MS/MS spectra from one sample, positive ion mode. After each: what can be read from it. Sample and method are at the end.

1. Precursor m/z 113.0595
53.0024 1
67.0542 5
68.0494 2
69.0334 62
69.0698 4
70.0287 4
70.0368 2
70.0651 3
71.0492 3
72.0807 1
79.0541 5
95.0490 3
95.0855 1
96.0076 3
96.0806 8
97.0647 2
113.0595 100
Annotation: [M+H-H2O]+ of C6H10O3; best candidate, uncertain: (Hydroxyethyl)methacrylate, C=C(C)C(=O)OCCO. It comes off at 5.0 min.
Peaks: 67.0542 C5H7+ (loss of CH2O2) | 69.0334 C4H5O+ (loss of C2H4O) | 69.0698 C5H9+ (loss of CO2) | 71.0492 C4H7O+ (loss of C2H2O) | 95.0490 C6H7O+ (loss of H2O) | 113.0595 C6H9O2+ precursor
Candidates for C6H10O3 [M+H-H2O]+, with the chance of each: (Hydroxyethyl)methacrylate, C=C(C)C(=O)OCCO (0.67) | other (0.33)

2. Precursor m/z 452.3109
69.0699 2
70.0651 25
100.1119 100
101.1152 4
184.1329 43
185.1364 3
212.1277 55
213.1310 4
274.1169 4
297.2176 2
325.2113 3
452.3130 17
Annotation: Likely formula C24H41N3O5 ([M+H]+, ion C24H42N3O5+). Class: Peptidomimetics. It comes off at 4.3 min.
Peaks: 70.0651 C4H8N+ | 100.1119 C6H14N+ | 184.1329 C10H18NO2+ | 212.1277 C11H18NO3+ | 452.3130 C24H42N3O5+ precursor

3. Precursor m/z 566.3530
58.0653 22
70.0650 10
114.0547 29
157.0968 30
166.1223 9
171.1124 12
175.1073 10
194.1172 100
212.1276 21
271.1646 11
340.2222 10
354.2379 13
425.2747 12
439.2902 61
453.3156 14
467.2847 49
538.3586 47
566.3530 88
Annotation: [M+H]+ of C28H47N5O7; a weak lead is CCC1OC(=O)CCNC(=O)C(C)N(C)C(=O)C(C(C)C)N(C)C(=O)C(C(C)CC)NC(=O)C2CCCN2C1=O or something close to it. Class: Peptidomimetics. It comes off at 5.0 min.
Peaks: 58.0653 C3H8N+ | 70.0650 C4H8N+ | 114.0547 C5H8NO2+ | 157.0968 C7H13N2O2+ | 166.1223 C10H16NO+ | 171.1124 C8H15N2O2+ | 175.1073 C7H15N2O3+ | 194.1172 C11H16NO2+ | 212.1276 C11H18NO3+ | 271.1646 C13H23N2O4+ | 340.2222 C17H30N3O4+ | 354.2379 C18H32N3O4+ | 425.2747 C21H37N4O5+ | 439.2902 C22H39N4O5+ | 467.2847 C23H39N4O6+ (loss of C5H9NO) | 538.3586 C27H48N5O6+ (loss of CO) | 566.3530 C28H48N5O7+ precursor

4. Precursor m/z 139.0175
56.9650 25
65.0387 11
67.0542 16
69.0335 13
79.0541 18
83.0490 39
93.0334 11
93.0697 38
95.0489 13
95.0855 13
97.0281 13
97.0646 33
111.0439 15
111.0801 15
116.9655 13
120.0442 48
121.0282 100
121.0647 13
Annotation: Reads as calcium adduct ion (CaC4H7N2O+). A better scan would help confirm this. It comes off at 4.7 min.

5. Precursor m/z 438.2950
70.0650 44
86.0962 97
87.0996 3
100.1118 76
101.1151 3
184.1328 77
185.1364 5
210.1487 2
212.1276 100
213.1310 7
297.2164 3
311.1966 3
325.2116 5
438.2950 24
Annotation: Likely formula C23H39N3O5 ([M+H]+, ion C23H40N3O5+). Class: Peptidomimetics. It comes off at 4.7 min.
Peaks: 70.0650 C4H8N+ | 86.0962 C5H12N+ | 100.1118 C6H14N+ | 184.1328 C10H18NO2+ | 212.1276 C11H18NO3+ | 325.2116 C17H29N2O4+ | 438.2950 C23H40N3O5+ precursor

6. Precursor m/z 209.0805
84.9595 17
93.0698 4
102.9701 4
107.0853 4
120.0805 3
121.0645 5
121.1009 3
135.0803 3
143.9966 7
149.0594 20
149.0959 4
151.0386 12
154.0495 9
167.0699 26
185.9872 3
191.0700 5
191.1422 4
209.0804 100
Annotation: Mass differences fit H2O to 191.0700, C2H2O to 167.0699, C2H4O2 to 149.0594, C2H2O3 to 135.0803. By mass alone: 154.0495 C7H8NO3+, 149.0959 C10H13O+, 135.0803 C9H11O+, 121.1009 C9H13+, 121.0645 C8H9O+, 107.0853 C8H11+, 93.0698 C7H9+. No formula scored well. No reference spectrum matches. It comes off at 4.4 min.

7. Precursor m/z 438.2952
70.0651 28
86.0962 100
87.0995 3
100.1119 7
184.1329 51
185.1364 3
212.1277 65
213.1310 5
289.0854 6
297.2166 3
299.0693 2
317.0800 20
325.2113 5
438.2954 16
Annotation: Likely formula C23H39N3O5 ([M+H]+, ion C23H40N3O5+). Class: Peptidomimetics. It comes off at 4.3 min.
Peaks: 70.0651 C4H8N+ | 86.0962 C5H12N+ | 100.1119 C6H14N+ | 184.1329 C10H18NO2+ | 212.1277 C11H18NO3+ | 325.2113 C17H29N2O4+ | 438.2954 C23H40N3O5+ precursor

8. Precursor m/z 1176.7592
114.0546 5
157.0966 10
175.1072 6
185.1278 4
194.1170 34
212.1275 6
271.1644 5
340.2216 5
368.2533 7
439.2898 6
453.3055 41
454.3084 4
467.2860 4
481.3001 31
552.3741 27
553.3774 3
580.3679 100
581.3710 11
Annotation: The ion is C58H102N11O14+. Another ion of the same compound would help confirm this. Some main peaks are unassigned, so the spectrum may be mixed. It comes off at 5.2 min.

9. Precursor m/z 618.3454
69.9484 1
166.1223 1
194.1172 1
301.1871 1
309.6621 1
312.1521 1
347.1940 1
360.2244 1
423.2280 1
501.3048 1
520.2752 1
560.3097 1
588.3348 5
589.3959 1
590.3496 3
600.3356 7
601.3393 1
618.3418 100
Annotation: Mass differences fit H2O to 600.3356, CO to 590.3496, CH2O to 588.3348. By mass alone: 166.1223 C10H16NO+. No formula scored well. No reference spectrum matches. It comes off at 5.1 min.

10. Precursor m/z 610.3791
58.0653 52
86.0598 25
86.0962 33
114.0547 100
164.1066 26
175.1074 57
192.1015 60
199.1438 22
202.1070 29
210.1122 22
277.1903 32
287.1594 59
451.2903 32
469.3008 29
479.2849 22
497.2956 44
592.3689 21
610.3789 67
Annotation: [M+H]+ of C30H51N5O8; a weak lead is Hydroxydestruxin B, CCC(C)C1NC(=O)C2CCCN2C(=O)C(CC(C)(C)O)OC(=O)CCNC(=O)C(C)N(C)C(=O)C(C(C)C)N(C)C1=O or something close to it. Class: Peptidomimetics. It comes off at 4.5 min.
Peaks: 58.0653 C3H8N+ | 86.0598 C4H8NO+ | 86.0962 C5H12N+ | 114.0547 C5H8NO2+ | 164.1066 C10H14NO+ | 175.1074 C7H15N2O3+ | 192.1015 C11H14NO2+ | 199.1438 C10H19N2O2+ | 202.1070 C9H16NO4+ | 210.1122 C11H16NO3+ | 277.1903 C16H25N2O2+ | 287.1594 C13H23N2O5+ | 451.2903 C23H39N4O5+ | 469.3008 C23H41N4O6+ | 479.2849 C24H39N4O6+ | 497.2956 C24H41N4O7+ | 592.3689 C30H50N5O7+ (loss of H2O) | 610.3789 C30H52N5O8+ precursor
Candidates for C30H51N5O8 [M+H]+, with the chance of each: Hydroxydestruxin B, CCC(C)C1NC(=O)C2CCCN2C(=O)C(CC(C)(C)O)OC(=O)CCNC(=O)C(C)N(C)C(=O)C(C(C)C)N(C)C1=O (0.26) | other (0.74)

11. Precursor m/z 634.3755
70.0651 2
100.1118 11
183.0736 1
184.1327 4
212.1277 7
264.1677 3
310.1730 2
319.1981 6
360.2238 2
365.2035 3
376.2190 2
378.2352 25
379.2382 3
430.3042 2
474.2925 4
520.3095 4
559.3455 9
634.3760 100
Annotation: Likely formula C30H53N5O8 ([M+Na]+, ion C30H53N5NaO8+). It comes off at 4.7 min.
Peaks: 70.0651 C4H8N+ | 100.1118 C6H14N+ | 183.0736 C6H12N2NaO3+ | 184.1327 C10H18NO2+ | 212.1277 C11H18NO3+ | 264.1677 C12H23N3NaO2+ | 310.1730 C13H25N3NaO4+ | 520.3095 C24H43N5NaO6+ | 559.3455 C28H48N4NaO6+ (loss of C2H5NO2) | 634.3760 C30H53N5NaO8+ precursor

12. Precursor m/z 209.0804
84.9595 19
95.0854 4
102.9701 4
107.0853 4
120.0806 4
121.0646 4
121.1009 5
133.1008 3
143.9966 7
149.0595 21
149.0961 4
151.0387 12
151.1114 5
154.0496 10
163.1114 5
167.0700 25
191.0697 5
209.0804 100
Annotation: Mass differences fit H2O to 191.0697, C2H2O to 167.0700, C2H4O2 to 149.0595. By mass alone: 154.0496 C7H8NO3+, 149.0961 C10H13O+, 133.1008 C10H13+, 121.1009 C9H13+, 121.0646 C8H9O+, 107.0853 C8H11+, 95.0854 C7H11+. No formula scored well. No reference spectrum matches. It comes off at 4.7 min.

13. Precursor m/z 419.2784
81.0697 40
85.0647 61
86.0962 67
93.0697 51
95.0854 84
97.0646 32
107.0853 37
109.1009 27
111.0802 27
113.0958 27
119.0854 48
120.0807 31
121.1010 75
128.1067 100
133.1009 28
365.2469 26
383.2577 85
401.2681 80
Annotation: Mass differences fit H2O to 401.2681, 2 H2O to 383.2577, 3 H2O to 365.2469. By mass alone: 133.1009 C10H13+, 128.1067 C7H14NO+, 121.1010 C9H13+, 120.0807 C8H10N+, 119.0854 C9H11+, 113.0958 C7H13O+, 111.0802 C7H11O+, 109.1009 C8H13+, 107.0853 C8H11+, 97.0646 C6H9O+, 95.0854 C7H11+, 93.0697 C7H9+, 86.0962 C5H12N+, 85.0647 C5H9O+, 81.0697 C6H9+. Commonly read as 120.0807 (phenylalanine immonium), 86.0962 (leucine or isoleucine immonium), though other structures fit. No formula scored well. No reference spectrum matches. It comes off at 4.3 min.

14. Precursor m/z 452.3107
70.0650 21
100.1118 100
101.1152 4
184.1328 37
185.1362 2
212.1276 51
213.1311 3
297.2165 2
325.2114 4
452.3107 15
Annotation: Likely formula C24H41N3O5 ([M+H]+, ion C24H42N3O5+). Class: Peptidomimetics. It comes off at 4.7 min.
Peaks: 70.0650 C4H8N+ | 100.1118 C6H14N+ | 184.1328 C10H18NO2+ | 212.1276 C11H18NO3+ | 452.3107 C24H42N3O5+ precursor

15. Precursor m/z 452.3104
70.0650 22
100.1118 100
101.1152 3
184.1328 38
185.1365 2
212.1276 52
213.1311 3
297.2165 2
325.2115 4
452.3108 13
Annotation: Likely formula C24H41N3O5 ([M+H]+, ion C24H42N3O5+). Class: Peptidomimetics. It comes off at 4.9 min.
Peaks: 70.0650 C4H8N+ | 100.1118 C6H14N+ | 184.1328 C10H18NO2+ | 212.1276 C11H18NO3+ | 452.3108 C24H42N3O5+ precursor

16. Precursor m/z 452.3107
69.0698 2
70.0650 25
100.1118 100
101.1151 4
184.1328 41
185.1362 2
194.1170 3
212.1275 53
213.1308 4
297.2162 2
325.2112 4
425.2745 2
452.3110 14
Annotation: Likely formula C24H41N3O5 ([M+H]+, ion C24H42N3O5+). Class: Peptidomimetics. It comes off at 5.1 min.
Peaks: 70.0650 C4H8N+ | 100.1118 C6H14N+ | 184.1328 C10H18NO2+ | 212.1275 C11H18NO3+ | 452.3110 C24H42N3O5+ precursor

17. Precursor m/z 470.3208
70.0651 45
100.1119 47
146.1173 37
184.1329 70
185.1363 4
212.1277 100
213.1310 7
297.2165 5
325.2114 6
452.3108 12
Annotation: Likely formula C24H43N3O6 ([M+H]+, ion C24H44N3O6+). Class: Carboxylic acids and derivatives. It comes off at 4.8 min.
Peaks: 70.0651 C4H8N+ | 100.1119 C6H14N+ | 146.1173 C7H16NO2+ | 184.1329 C10H18NO2+ | 212.1277 C11H18NO3+ | 297.2165 C16H29N2O3+ | 325.2114 C17H29N2O4+ | 452.3108 C24H42N3O5+ (loss of H2O)

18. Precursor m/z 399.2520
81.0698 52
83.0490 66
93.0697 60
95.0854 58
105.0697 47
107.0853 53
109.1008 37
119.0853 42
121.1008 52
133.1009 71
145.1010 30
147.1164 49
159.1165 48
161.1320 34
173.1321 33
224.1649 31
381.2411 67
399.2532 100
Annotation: Mass differences fit H2O to 381.2411. By mass alone: 173.1321 C13H17+, 161.1320 C12H17+, 159.1165 C12H15+, 147.1164 C11H15+, 145.1010 C11H13+, 133.1009 C10H13+, 121.1008 C9H13+, 119.0853 C9H11+, 109.1008 C8H13+, 107.0853 C8H11+, 105.0697 C8H9+, 95.0854 C7H11+, 93.0697 C7H9+, 83.0490 C5H7O+, 81.0698 C6H9+. No formula scored well. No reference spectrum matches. It comes off at 4.8 min.

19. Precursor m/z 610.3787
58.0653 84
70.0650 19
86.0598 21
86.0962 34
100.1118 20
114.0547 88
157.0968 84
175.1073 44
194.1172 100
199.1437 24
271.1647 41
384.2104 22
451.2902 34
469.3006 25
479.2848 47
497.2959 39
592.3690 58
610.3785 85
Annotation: [M+H]+ of C30H51N5O8; a weak lead is Hydroxydestruxin B, CCC(C)C1NC(=O)C2CCCN2C(=O)C(CC(C)(C)O)OC(=O)CCNC(=O)C(C)N(C)C(=O)C(C(C)C)N(C)C1=O or something close to it. Class: Peptidomimetics. It comes off at 5.0 min.
Peaks: 58.0653 C3H8N+ | 70.0650 C4H8N+ | 86.0598 C4H8NO+ | 86.0962 C5H12N+ | 100.1118 C6H14N+ | 114.0547 C5H8NO2+ | 157.0968 C7H13N2O2+ | 175.1073 C7H15N2O3+ | 194.1172 C11H16NO2+ | 199.1437 C10H19N2O2+ | 271.1647 C13H23N2O4+ | 451.2902 C23H39N4O5+ | 469.3006 C23H41N4O6+ | 479.2848 C24H39N4O6+ | 497.2959 C24H41N4O7+ | 592.3690 C30H50N5O7+ (loss of H2O) | 610.3785 C30H52N5O8+ precursor

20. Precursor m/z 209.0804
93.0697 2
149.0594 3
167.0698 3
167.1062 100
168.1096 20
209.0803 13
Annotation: Ion formula probably C11H13O4+. Some main peaks are unassigned, so the spectrum may be mixed. It comes off at 4.9 min.

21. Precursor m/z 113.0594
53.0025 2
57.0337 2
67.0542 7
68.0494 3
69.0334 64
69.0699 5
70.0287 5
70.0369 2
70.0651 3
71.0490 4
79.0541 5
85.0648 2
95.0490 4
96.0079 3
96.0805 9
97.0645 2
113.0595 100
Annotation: [M+H-H2O]+ of C6H10O3; best candidate, uncertain: (Hydroxyethyl)methacrylate, C=C(C)C(=O)OCCO. It comes off at 4.2 min.
Peaks: 67.0542 C5H7+ (loss of CH2O2) | 69.0334 C4H5O+ (loss of C2H4O) | 69.0699 C5H9+ (loss of CO2) | 71.0490 C4H7O+ (loss of C2H2O) | 95.0490 C6H7O+ (loss of H2O) | 113.0595 C6H9O2+ precursor
Candidates for C6H10O3 [M+H-H2O]+, with the chance of each: (Hydroxyethyl)methacrylate, C=C(C)C(=O)OCCO (0.67) | other (0.33)

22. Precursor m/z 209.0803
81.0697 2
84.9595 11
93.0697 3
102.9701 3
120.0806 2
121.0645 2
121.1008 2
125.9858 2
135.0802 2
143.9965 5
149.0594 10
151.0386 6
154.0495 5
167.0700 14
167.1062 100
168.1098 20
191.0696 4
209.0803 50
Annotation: Ion formula probably C11H13O4+. Some main peaks are unassigned, so the spectrum may be mixed. It comes off at 5.1 min.

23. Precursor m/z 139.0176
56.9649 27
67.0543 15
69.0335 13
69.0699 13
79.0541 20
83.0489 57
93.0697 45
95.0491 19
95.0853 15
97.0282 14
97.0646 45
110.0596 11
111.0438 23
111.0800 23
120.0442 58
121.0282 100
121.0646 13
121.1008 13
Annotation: Reads as calcium adduct ion (CaC4H7N2O+). A better scan would help confirm this. It comes off at 5.3 min.

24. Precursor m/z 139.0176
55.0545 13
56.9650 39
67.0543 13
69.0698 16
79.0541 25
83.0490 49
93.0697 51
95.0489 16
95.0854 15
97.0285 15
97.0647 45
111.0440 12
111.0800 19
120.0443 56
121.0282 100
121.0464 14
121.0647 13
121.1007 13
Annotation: Reads as calcium adduct ion (CaC4H7N2O+). A better scan would help confirm this. It comes off at 4.9 min.

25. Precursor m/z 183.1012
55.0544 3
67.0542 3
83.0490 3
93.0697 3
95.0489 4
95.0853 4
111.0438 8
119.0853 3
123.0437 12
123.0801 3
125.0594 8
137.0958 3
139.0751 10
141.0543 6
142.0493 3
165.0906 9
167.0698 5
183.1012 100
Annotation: Likely formula C10H14O3 ([M+H]+, ion C10H15O3+). It comes off at 5.4 min.
Peaks: 55.0544 C4H7+ | 67.0542 C5H7+ | 83.0490 C5H7O+ | 93.0697 C7H9+ (loss of C3H6O3) | 95.0489 C6H7O+ (loss of C4H8O2) | 95.0853 C7H11+ (loss of C3H4O3) | 111.0438 C6H7O2+ (loss of C4H8O) | 119.0853 C9H11+ (loss of CH2O2 + H2O) | 123.0437 C7H7O2+ (loss of C3H8O) | 123.0801 C8H11O+ (loss of C2H4O2) | 125.0594 C7H9O2+ (loss of C3H6O) | 137.0958 C9H13O+ (loss of CH2O2) | 139.0751 C8H11O2+ (loss of C2H4O) | 141.0543 C7H9O3+ (loss of C3H6) | 165.0906 C10H13O2+ (loss of H2O) | 167.0698 C9H11O3+ (loss of CH4) | 183.1012 C10H15O3+ precursor

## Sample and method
Organism or sample type: Alternaria
Instrument: Q Exactive
Method: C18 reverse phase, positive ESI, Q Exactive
Time: 3 weeks
Material: fungal culture extract
Extract: ethyl acetate
Title: Chemical and Genetic Fungal Diversity
